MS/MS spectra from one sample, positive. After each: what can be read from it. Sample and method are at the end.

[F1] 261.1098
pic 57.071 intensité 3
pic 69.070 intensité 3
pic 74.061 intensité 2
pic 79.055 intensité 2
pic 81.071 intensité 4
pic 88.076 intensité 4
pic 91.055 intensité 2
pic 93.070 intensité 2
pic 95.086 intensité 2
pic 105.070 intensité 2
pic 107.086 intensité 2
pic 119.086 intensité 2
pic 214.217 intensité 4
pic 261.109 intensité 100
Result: Small ions: 119.086 C9H11+, 107.086 C8H11+, 105.070 C8H9+, 95.086 C7H11+, 93.070 C7H9+, 91.055 C7H7+, 88.076 C4H10NO+, 81.071 C6H9+, 79.055 C6H7+, 74.061 C3H8NO+, 69.070 C5H9+, 57.071 C4H9+. Often a marker: 91.055 (benzyl or tropylium); isomers are possible. RT 154 s.

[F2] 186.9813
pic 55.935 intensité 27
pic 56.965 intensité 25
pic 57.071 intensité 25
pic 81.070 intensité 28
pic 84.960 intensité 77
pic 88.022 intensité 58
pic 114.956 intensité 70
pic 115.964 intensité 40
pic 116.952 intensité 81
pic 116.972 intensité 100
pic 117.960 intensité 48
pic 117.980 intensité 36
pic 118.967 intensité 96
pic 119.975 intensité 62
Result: Likely inorganic or metal-containing ion. RT 157 s.

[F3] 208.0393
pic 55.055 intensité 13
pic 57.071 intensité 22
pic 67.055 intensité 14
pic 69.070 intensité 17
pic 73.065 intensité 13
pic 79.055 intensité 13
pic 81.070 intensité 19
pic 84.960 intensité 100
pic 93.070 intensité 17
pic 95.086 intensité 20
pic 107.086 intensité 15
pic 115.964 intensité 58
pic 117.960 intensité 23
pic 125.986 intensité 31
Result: Small ions: 73.065 C4H9O+, 69.070 C5H9+, 67.055 C5H7+, 57.071 C4H9+, 55.055 C4H7+. RT 163 s.

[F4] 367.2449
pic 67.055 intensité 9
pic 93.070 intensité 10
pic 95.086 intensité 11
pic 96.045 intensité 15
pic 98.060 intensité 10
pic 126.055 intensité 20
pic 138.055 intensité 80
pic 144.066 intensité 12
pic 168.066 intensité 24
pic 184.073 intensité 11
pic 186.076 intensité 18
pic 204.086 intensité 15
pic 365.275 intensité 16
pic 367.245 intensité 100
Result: Small ions: 144.066 C6H10NO3+, 98.060 C5H8NO+, 96.045 C5H6NO+, 95.086 C7H11+, 93.070 C7H9+, 67.055 C5H7+. RT 162 s.

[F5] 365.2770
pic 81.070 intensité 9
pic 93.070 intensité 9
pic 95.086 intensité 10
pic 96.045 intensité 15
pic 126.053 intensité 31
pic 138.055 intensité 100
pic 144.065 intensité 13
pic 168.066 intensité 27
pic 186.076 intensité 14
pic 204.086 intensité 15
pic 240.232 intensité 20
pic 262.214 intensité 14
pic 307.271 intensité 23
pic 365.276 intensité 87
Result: Small ions: 144.065 C6H10NO3+, 96.045 C5H6NO+, 95.086 C7H11+, 93.070 C7H9+, 81.070 C6H9+. RT 159 s.

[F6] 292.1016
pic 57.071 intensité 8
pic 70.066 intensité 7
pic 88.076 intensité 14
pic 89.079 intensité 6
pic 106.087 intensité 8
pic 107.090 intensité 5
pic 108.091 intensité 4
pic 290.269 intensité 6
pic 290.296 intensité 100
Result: Ion formula C11H18NO8+; adduct and structure open. A better scan would help confirm this. Much of the strong signal is not assigned to this ion. RT 160 s.

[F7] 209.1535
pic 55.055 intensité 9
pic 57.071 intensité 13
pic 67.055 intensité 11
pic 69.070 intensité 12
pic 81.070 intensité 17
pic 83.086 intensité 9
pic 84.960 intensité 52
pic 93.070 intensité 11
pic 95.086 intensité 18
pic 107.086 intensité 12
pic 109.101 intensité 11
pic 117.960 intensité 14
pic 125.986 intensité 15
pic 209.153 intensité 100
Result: Ion formula C13H21O2+; adduct and structure open. RT 164 s.
Fragment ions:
  55.055: C4H7+
  57.071: C4H9+
  67.055: C5H7+
  69.070: C5H9+
  81.070: C6H9+
  83.086: C6H11+
  93.070: C7H9+
  95.086: C7H11+
  107.086: C8H11+
  109.101: C8H13+
  209.153: precursor

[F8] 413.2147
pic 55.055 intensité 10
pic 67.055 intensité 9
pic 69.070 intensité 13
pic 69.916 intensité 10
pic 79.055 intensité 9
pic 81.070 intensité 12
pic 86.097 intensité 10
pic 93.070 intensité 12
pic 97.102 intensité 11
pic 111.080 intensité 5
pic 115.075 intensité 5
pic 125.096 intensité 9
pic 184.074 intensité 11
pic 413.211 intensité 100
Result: Small ions: 97.102 C7H13+, 93.070 C7H9+, 86.097 C5H12N+, 81.070 C6H9+, 79.055 C6H7+, 69.070 C5H9+, 67.055 C5H7+, 55.055 C4H7+. RT 154 s.

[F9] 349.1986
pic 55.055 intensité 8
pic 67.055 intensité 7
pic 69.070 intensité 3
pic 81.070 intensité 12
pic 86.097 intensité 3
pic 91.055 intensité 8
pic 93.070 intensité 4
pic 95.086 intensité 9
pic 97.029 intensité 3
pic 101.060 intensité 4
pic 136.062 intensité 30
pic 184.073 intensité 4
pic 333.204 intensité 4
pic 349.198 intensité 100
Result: Small ions: 101.060 C5H9O2+, 97.029 C5H5O2+, 95.086 C7H11+, 93.070 C7H9+, 91.055 C7H7+, 86.097 C5H12N+, 81.070 C6H9+, 69.070 C5H9+, 67.055 C5H7+, 55.055 C4H7+. Often a marker: 91.055 (benzyl or tropylium); isomers are possible. RT 157 s.

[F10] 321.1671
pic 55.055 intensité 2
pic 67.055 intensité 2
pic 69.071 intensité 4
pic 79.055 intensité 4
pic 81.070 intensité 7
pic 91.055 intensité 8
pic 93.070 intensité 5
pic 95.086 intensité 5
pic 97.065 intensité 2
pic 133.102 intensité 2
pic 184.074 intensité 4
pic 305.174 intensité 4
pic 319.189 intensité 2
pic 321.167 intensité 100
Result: Small ions: 133.102 C10H13+, 97.065 C6H9O+, 95.086 C7H11+, 93.070 C7H9+, 91.055 C7H7+, 81.070 C6H9+, 79.055 C6H7+, 69.071 C5H9+, 67.055 C5H7+, 55.055 C4H7+. Often a marker: 91.055 (benzyl or tropylium); isomers are possible. RT 155 s.

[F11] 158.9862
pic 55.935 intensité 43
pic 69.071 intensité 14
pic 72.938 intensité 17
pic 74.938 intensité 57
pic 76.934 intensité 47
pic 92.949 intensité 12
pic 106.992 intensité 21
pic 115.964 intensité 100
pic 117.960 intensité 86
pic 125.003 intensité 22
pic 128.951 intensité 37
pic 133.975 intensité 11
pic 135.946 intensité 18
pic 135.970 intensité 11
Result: Likely inorganic or metal-containing ion. RT 155 s.

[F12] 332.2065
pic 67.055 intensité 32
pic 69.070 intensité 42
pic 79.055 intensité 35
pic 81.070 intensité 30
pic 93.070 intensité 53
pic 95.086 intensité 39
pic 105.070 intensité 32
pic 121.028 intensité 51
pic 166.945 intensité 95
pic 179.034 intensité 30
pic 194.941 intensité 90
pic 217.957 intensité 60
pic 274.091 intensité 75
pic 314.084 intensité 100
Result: Small ions: 105.070 C8H9+, 95.086 C7H11+, 93.070 C7H9+, 81.070 C6H9+, 79.055 C6H7+, 69.070 C5H9+, 67.055 C5H7+. RT 154 s.

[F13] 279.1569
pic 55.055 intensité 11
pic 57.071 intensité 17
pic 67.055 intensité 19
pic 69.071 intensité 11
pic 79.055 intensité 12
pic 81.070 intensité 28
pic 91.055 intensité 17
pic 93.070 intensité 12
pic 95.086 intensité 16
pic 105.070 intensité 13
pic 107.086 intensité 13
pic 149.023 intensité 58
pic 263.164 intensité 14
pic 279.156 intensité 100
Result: Best ion formula, uncertain: C14H24NaO4+. A better scan would help confirm this. RT 156 s.
Fragment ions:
  55.055: C4H7+
  57.071: C4H9+
  67.055: C5H7+
  69.071: C5H9+
  79.055: C6H7+
  81.070: C6H9+
  91.055: C7H7+
  93.070: C7H9+
  95.086: C7H11+
  105.070: C8H9+
  107.086: C8H11+
  279.156: precursor

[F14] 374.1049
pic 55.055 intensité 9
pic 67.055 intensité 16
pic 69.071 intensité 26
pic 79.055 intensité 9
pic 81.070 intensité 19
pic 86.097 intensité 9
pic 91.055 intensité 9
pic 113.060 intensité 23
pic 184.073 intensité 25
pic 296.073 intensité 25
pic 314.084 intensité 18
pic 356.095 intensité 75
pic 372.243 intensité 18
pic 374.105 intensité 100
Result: Mass differences fit H2O to 356.095, C2H4O2 to 314.084. Formula candidates: C13H21NNaO10+, score 0.57; C19H20NO5S+, score 0.34. The first would be C13H21NO10 as [M+Na]+. Under C13H21NNaO10+: assigned ions: 356.095 C13H19NNaO9+, 314.084 C11H17NNaO8+, 113.060 C6H9O2+, 91.055 C7H7+, 86.097 C5H12N+, 81.070 C6H9+, 79.055 C6H7+, 69.071 C5H9+, 67.055 C5H7+, 55.055 C4H7+. RT 160 s.

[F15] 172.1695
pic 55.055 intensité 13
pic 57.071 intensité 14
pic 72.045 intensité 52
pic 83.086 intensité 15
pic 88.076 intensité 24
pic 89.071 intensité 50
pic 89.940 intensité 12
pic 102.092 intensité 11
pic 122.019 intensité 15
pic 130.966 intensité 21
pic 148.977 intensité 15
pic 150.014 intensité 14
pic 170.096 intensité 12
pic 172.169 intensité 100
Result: C10H22NO+; most likely C10H21NO as [M+H]+. No structure assigned. RT 162 s.

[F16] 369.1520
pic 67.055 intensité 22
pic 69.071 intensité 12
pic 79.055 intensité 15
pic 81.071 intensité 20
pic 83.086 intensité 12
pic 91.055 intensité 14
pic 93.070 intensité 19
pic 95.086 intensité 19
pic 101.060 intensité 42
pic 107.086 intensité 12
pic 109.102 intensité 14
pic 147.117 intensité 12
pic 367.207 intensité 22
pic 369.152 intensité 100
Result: Small ions: 147.117 C11H15+, 109.102 C8H13+, 107.086 C8H11+, 101.060 C5H9O2+, 95.086 C7H11+, 93.070 C7H9+, 91.055 C7H7+, 83.086 C6H11+, 81.071 C6H9+, 79.055 C6H7+, 69.071 C5H9+, 67.055 C5H7+. Often a marker: 91.055 (benzyl or tropylium); isomers are possible. RT 156 s.

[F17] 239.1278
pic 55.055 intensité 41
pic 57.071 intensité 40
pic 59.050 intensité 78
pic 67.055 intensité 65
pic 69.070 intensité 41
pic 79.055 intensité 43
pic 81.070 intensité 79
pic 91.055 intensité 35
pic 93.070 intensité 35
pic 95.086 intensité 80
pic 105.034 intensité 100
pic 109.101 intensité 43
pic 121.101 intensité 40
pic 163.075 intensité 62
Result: C13H19O4+; most likely C13H18O4 as [M+H]+. No structure assigned. Class: Benzene and substituted derivatives. RT 155 s.
Fragment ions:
  55.055: C4H7+
  57.071: C4H9+
  59.050: C3H7O+
  67.055: C5H7+
  69.070: C5H9+
  79.055: C6H7+
  81.070: C6H9+
  91.055: C7H7+
  93.070: C7H9+
  95.086: C7H11+
  105.034: C7H5O+
  109.101: C8H13+
  121.101: C9H13+
  163.075: C10H11O2+

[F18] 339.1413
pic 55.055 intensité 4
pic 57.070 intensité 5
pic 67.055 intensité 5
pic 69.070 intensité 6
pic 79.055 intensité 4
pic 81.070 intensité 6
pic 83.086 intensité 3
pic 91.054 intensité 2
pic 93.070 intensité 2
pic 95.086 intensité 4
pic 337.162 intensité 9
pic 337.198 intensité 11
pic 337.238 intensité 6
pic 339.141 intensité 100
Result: Small ions: 95.086 C7H11+, 93.070 C7H9+, 91.054 C7H7+, 83.086 C6H11+, 81.070 C6H9+, 79.055 C6H7+, 69.070 C5H9+, 67.055 C5H7+, 57.070 C4H9+, 55.055 C4H7+. Often a marker: 91.054 (benzyl or tropylium); isomers are possible. RT 154 s.

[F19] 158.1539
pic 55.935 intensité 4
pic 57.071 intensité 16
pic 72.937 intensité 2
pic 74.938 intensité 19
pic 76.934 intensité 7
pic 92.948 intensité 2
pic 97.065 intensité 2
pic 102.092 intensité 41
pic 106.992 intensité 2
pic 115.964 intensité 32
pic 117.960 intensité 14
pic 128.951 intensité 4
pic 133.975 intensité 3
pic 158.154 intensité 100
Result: Ion formula C9H20NO+; adduct and structure open. A better scan would help confirm this. RT 159 s.

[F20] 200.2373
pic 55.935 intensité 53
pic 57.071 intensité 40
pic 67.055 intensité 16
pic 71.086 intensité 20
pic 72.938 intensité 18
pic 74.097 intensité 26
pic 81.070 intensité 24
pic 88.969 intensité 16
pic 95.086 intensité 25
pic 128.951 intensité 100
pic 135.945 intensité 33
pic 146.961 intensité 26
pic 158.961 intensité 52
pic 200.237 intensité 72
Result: Ion formula C13H30N+; adduct and structure open. A better scan would help confirm this. Much of the strong signal is not assigned to this ion. RT 163 s.

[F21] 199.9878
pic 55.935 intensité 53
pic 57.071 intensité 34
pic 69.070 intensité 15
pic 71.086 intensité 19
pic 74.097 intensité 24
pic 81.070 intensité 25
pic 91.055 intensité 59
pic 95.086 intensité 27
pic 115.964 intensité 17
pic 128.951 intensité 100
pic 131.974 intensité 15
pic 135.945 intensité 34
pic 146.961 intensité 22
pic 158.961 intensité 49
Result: Probably not a sample metabolite as such: iron adduct ion, FeC5H8N2O3+. RT 164 s.

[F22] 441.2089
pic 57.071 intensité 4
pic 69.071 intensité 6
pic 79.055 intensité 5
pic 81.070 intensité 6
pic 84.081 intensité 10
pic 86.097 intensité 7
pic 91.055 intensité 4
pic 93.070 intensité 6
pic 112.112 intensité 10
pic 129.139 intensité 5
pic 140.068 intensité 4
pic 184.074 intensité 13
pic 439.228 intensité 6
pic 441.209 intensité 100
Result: Small ions: 129.139 C7H17N2+, 112.112 C7H14N+, 93.070 C7H9+, 91.055 C7H7+, 86.097 C5H12N+, 84.081 C5H10N+, 81.070 C6H9+, 79.055 C6H7+, 69.071 C5H9+, 57.071 C4H9+. Often a marker: 91.055 (benzyl or tropylium), 84.081 (lysine or pipecolate immonium); isomers are possible. RT 162 s.

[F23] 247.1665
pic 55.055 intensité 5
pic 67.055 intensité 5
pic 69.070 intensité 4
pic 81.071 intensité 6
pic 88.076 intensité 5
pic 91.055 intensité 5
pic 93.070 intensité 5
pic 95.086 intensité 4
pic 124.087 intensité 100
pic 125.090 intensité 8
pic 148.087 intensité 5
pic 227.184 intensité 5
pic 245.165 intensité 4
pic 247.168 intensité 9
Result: Best ion formula, uncertain: C12H19N6+. RT 154 s.
Fragment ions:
  55.055: C4H7+
  67.055: C5H7+
  69.070: C5H9+
  81.071: C6H9+
  91.055: C7H7+
  93.070: C7H9+
  95.086: C7H11+
  124.087: C6H10N3+
  148.087: C8H10N3+

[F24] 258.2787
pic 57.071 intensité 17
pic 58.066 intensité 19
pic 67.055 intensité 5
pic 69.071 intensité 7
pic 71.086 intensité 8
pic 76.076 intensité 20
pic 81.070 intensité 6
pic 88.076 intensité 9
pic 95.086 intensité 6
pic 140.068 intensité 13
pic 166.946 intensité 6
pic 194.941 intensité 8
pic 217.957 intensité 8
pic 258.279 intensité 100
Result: Best ion formula, uncertain: C16H36NO+. RT 161 s.
Fragment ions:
  57.071: C4H9+
  58.066: C3H8N+
  67.055: C5H7+
  69.071: C5H9+
  71.086: C5H11+
  76.076: C3H10NO+
  81.070: C6H9+
  88.076: C4H10NO+
  95.086: C7H11+
  258.279: precursor

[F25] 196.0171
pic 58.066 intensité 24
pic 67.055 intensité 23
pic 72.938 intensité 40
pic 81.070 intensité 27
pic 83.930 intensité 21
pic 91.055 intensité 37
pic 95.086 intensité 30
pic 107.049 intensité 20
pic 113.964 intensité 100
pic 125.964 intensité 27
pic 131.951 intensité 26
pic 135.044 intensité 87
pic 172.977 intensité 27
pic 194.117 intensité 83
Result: Small ions: 107.049 C7H7O+, 91.055 C7H7+. Often a marker: 91.055 (benzyl or tropylium); isomers are possible. RT 156 s.

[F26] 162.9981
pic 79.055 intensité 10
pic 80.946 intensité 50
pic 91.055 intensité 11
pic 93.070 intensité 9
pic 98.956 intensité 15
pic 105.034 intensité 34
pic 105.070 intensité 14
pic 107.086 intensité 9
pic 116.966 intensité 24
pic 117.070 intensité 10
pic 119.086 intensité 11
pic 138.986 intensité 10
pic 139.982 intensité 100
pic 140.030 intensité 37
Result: Likely inorganic or metal-containing ion. A better scan would help confirm this. RT 159 s.

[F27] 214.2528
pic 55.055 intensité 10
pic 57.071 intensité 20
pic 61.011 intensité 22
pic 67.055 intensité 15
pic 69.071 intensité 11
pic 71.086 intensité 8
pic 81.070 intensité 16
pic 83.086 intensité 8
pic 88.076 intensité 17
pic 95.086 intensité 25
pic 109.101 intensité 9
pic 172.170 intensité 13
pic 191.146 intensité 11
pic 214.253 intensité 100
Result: C14H32N+; most likely C14H28 as [M+NH4]+. No structure assigned. RT 161 s.

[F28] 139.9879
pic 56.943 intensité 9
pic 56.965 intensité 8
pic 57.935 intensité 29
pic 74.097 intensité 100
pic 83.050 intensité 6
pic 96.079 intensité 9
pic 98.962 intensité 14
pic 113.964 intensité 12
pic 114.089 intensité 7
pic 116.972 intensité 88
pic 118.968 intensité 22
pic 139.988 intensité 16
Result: Likely inorganic or metal-containing ion. RT 162 s.

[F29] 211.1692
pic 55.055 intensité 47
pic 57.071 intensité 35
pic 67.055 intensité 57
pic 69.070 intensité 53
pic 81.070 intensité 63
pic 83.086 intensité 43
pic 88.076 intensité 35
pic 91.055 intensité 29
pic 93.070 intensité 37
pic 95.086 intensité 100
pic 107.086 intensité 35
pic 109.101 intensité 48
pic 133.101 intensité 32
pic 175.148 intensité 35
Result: Mass differences fit 2 H2O to 175.148. Small ions: 109.101 C8H13+, 107.086 C8H11+, 95.086 C7H11+, 93.070 C7H9+, 83.086 C6H11+, 81.070 C6H9+, 69.070 C5H9+, 67.055 C5H7+, 57.071 C4H9+, 55.055 C4H7+. RT 160 s.

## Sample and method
Species: Mus musculus
MS platform: Q Exactive
Preparation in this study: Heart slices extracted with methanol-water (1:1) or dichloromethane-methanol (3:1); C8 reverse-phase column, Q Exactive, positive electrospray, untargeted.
This injection: extract: methanol-water (1:1); method: C8 column, positive mode, Q Exactive; latitude and longitude as deposited: 35.19 N, 97.44 W; material: heart slices
Project: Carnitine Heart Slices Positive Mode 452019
